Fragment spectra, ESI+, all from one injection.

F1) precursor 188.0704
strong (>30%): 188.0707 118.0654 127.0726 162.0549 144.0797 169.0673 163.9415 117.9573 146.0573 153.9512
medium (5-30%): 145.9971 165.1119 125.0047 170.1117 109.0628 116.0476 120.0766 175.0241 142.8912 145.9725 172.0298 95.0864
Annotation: Tentative composition C11H10NO2+. Possibly formed in the source. Much of the strong signal is not assigned to this ion. tR 105 s.

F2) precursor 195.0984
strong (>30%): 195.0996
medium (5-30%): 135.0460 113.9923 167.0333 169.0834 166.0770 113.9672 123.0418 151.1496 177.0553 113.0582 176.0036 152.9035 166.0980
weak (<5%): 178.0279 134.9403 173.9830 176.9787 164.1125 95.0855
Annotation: Tentative composition C9H16NaO3+. This scan alone may not settle the call. tR 103 s.

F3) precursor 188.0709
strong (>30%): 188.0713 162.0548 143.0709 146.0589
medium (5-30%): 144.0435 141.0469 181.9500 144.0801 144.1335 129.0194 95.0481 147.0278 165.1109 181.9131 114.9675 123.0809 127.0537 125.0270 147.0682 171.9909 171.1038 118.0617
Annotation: Tentative composition C11H10NO2+. Possibly formed in the source. tR 106 s.

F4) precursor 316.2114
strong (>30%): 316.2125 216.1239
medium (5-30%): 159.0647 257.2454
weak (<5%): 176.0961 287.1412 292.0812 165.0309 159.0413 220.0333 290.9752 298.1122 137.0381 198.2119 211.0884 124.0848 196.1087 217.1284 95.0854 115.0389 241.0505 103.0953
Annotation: Tentative composition C16H30NO5+. This scan alone may not settle the call. tR 107 s.

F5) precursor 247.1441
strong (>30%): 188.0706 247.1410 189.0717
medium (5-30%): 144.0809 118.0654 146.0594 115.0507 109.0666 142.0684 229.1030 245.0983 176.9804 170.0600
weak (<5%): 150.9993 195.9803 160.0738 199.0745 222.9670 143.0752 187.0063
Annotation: Losses from the precursor: C3H9N to 188.0706. Fragments with one fitting formula: 146.0594 C9H8NO+, 144.0809 C10H10N+. No formula scored well. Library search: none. tR 103 s.

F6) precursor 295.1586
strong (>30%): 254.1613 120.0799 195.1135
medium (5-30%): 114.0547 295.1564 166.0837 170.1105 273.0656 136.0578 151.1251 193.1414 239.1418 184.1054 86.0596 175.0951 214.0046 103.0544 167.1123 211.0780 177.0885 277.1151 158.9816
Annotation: Fragments with one fitting formula: 103.0544 C8H7+, 86.0596 C4H8NO+. No formula scored well. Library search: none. tR 101 s.

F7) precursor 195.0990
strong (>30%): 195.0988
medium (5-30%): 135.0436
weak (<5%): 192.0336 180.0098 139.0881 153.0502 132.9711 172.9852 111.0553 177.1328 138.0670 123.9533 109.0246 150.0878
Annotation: Tentative composition C9H16NaO3+. This scan alone may not settle the call. tR 106 s.

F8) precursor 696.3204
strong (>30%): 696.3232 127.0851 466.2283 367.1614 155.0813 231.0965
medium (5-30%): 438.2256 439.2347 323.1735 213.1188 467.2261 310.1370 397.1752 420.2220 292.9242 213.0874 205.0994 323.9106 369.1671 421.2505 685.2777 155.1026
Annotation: Fragments with one fitting formula: 155.0813 C7H11N2O2+. No formula scored well. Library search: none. tR 106 s.

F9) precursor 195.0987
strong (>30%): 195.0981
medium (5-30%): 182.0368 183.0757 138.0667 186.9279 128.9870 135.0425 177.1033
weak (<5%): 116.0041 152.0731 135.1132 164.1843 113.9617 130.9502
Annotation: Tentative composition C9H16NaO3+. This scan alone may not settle the call. tR 104 s.

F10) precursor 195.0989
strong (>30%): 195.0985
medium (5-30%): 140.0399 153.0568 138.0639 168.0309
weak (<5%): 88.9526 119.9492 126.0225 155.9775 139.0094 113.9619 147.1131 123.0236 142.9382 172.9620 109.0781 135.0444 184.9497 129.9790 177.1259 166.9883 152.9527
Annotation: Tentative composition C9H16NaO3+. This scan alone may not settle the call. tR 105 s.

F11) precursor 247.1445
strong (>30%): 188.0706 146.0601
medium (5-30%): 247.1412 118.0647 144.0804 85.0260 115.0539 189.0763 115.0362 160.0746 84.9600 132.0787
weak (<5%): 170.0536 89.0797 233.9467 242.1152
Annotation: Ion formula C14H19N2O2+; adduct and structure open. This scan alone may not settle the call. Confidence 0.97. tR 104 s.
Peak formulas, by exact mass: 247.1412: precursor; 188.0706: C11H10NO2+; 160.0746: C10H10NO+; 146.0601: C9H8NO+; 144.0804: C10H10N+; 118.0647: C8H8N+; 115.0539: C9H7+

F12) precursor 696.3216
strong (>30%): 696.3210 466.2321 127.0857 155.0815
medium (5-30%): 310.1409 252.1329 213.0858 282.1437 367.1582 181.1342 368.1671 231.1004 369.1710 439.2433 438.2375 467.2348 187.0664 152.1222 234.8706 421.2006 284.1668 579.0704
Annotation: Fragments with one fitting formula: 155.0815 C7H11N2O2+. No formula scored well. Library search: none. tR 106 s.

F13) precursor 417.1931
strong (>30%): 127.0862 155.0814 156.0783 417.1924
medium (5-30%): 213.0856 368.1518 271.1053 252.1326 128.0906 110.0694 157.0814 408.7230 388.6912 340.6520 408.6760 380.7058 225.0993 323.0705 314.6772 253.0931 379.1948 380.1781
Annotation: Fragments with one fitting formula: 155.0814 C7H11N2O2+, 127.0862 C6H11N2O+. No formula scored well. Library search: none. tR 103 s.

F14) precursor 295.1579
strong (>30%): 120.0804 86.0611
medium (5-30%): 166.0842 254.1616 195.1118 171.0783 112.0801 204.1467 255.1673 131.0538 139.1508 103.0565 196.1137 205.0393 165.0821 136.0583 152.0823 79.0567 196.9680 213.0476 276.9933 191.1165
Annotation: Fragments with one fitting formula: 120.0804 C8H10N+. No formula scored well. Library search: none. tR 102 s.

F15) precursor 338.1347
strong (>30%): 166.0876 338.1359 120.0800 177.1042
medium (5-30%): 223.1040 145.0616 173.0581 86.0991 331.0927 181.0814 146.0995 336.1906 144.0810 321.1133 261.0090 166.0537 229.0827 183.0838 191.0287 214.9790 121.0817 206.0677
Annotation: Ion C15H20N3O6+, likely [M+H]+ of C15H19N3O6; structure open. tR 101 s.

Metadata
Source: Homo sapiens
Mass spectrometer: maXis 4G
Preparation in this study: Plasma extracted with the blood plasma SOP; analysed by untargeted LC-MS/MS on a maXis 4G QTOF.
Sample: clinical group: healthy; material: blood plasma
Dataset: Nobel twin study blood plasma
